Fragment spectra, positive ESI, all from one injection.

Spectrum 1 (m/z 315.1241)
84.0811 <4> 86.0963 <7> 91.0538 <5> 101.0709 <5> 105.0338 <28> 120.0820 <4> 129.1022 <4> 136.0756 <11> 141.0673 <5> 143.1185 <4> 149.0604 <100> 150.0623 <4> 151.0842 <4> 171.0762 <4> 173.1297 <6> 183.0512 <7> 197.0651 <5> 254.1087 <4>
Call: [M+H]+ of C18H18O5; best candidate, uncertain: Diethylene glycol dibenzoate, O=C(OCCOCCOC(=O)c1ccccc1)c1ccccc1. This scan alone may not settle the call. RT = 66 s.
Assigned peaks: 149.0604: C9H9O2+ (loss of C9H10O3) | 105.0338: C7H5O+ | 91.0538: C7H7+
Structure candidates for C18H18O5 [M+H]+, most likely first: Diethylene glycol dibenzoate, O=C(OCCOCCOC(=O)c1ccccc1)c1ccccc1 0.56 | none of these 0.44

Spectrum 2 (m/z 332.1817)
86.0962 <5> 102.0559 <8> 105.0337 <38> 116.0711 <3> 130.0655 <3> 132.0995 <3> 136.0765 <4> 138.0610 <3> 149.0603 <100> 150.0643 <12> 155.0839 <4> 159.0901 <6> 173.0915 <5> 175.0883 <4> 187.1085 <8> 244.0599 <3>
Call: Likely formula C14H25N3O6 ([M+H]+, ion C14H26N3O6+). This scan alone may not settle the call. RT = 71 s.
Assigned peaks: 187.1085: C8H15N2O3+ (loss of C6H11NO3) | 173.0915: C7H13N2O3+ (loss of C7H13NO3) | 149.0603: C9H9O2+ (loss of C5H17N3O4) | 136.0765: C8H10NO+ (loss of C6H16N2O5) | 105.0337: C7H5O+ | 102.0559: C4H8NO2+ | 86.0962: C5H12N+

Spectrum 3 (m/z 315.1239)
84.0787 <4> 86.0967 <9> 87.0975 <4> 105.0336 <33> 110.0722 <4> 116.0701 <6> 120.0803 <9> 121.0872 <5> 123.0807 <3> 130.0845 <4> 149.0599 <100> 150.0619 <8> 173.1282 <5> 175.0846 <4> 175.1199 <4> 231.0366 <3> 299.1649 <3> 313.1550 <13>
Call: [M+H]+ of C18H18O5; best candidate, uncertain: Diethylene glycol dibenzoate, O=C(OCCOCCOC(=O)c1ccccc1)c1ccccc1. RT = 132 s.
Assigned peaks: 149.0599: C9H9O2+ (loss of C9H10O3) | 105.0336: C7H5O+
Structure candidates for C18H18O5 [M+H]+, most likely first: Diethylene glycol dibenzoate, O=C(OCCOCCOC(=O)c1ccccc1)c1ccccc1 0.58 | none of these 0.42

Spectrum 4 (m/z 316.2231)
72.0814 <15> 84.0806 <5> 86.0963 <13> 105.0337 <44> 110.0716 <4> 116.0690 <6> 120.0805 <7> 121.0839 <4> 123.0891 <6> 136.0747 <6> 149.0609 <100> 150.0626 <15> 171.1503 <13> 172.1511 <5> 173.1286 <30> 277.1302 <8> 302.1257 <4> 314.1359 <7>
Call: Best ion formula, uncertain: C15H30N3O4+. The call may need more than this one scan. RT = 140 s.
Assigned peaks: 173.1286: C8H17N2O2+ (loss of C7H13NO2) | 171.1503: C9H19N2O+ (loss of C6H11NO3) | 149.0609: C9H9O2+ (loss of C6H21N3O2) | 136.0747: C8H10NO+ (loss of C7H20N2O3) | 120.0805: C8H10N+ (loss of C7H20N2O4) | 110.0716: C5H8N3+ | 105.0337: C7H5O+ | 86.0963: C5H12N+ | 84.0806: C5H10N+ | 72.0814: C4H10N+

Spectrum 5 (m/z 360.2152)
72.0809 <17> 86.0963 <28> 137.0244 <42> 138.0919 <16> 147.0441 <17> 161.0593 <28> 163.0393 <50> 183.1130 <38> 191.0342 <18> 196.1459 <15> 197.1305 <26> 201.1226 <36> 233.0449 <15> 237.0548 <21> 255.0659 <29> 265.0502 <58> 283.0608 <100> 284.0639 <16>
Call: Likely formula C16H29N3O6 ([M+H]+, ion C16H30N3O6+). This scan alone may not settle the call. RT = 152 s.
Assigned peaks: 201.1226: C9H17N2O3+ (loss of C7H13NO3) | 197.1305: C10H17N2O2+ (loss of C6H13NO4) | 196.1459: C10H18N3O+ (loss of C6H12O5) | 191.0342: C10H7O4+ (loss of C6H23N3O2) | 183.1130: C9H15N2O2+ (loss of C7H15NO4) | 163.0393: C9H7O3+ (loss of C7H23N3O3) | 161.0593: C10H9O2+ (loss of C6H21N3O4) | 147.0441: C9H7O2+ | 138.0919: C8H12NO+ | 137.0244: C7H5O3+ | 86.0963: C5H12N+ | 72.0809: C4H10N+
Structure candidates for C16H29N3O6 [M+H]+, most likely first: Glu-Val-Leu, CC(C)CC(NC(=O)C(NC(=O)C(N)CCC(=O)O)C(C)C)C(=O)O 0.09 | Glu-Leu-Val, CC(C)CC(NC(=O)C(N)CCC(=O)O)C(=O)NC(C(=O)O)C(C)C 0.07 | Glu-Val-Ile, CCC(C)C(NC(=O)C(NC(=O)C(N)CCC(=O)O)C(C)C)C(=O)O 0.03 | Glu-Ile-Val, CCC(C)C(NC(=O)C(N)CCC(=O)O)C(=O)NC(C(=O)O)C(C)C 0.03 | none of these 0.78

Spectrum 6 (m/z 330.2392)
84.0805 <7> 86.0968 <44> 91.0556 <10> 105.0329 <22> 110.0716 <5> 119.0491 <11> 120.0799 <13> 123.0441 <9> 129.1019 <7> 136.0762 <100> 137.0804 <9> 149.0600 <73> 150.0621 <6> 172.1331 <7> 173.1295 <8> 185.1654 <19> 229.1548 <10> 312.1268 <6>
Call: Best ion formula, uncertain: C16H32N3O4+. RT = 166 s.
Assigned peaks: 229.1548: C11H21N2O3+ (loss of C5H11NO) | 185.1654: C10H21N2O+ (loss of C6H11NO3) | 173.1295: C8H17N2O2+ (loss of C8H15NO2) | 172.1331: C9H18NO2+ (loss of C7H14N2O2) | 149.0600: C9H9O2+ (loss of C7H23N3O2) | 136.0762: C8H10NO+ (loss of C8H22N2O3) | 129.1019: C6H13N2O+ | 123.0441: C7H7O2+ | 120.0799: C8H10N+ | 119.0491: C8H7O+ | 110.0716: C5H8N3+ | 105.0329: C7H5O+ | 91.0556: C7H7+ | 86.0968: C5H12N+ | 84.0805: C5H10N+

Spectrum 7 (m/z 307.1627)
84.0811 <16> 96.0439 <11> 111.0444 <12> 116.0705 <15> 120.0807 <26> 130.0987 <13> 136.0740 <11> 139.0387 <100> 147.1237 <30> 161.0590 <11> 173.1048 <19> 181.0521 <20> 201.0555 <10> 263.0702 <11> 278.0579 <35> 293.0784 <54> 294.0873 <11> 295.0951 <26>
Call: Low-mass fragments fit 147.1237 C5H15N4O+, 116.0705 C5H10NO2+, 84.0811 C5H10N+. No formula scored well. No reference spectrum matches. RT = 168 s

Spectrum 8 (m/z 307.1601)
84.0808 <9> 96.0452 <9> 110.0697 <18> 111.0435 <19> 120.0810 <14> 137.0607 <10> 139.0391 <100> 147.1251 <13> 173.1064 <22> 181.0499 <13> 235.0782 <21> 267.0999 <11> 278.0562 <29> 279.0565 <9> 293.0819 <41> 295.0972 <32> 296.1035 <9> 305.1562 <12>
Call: Low-mass fragments fit 147.1251 C5H15N4O+, 120.0810 C8H10N+, 84.0808 C5H10N+. No formula scored well. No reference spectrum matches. RT = 171 s

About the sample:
Species: Homo sapiens
Instrument: maXis
Preparation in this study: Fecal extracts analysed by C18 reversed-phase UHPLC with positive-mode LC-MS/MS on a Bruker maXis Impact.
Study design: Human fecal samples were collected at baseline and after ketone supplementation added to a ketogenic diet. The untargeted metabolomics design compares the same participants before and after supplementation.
Sample metadata: time: baseline; material: feces; treatment: baseline before ketone supplementation; method: C18 RP-UHPLC, positive mode, Bruker maXis Impact
Dataset: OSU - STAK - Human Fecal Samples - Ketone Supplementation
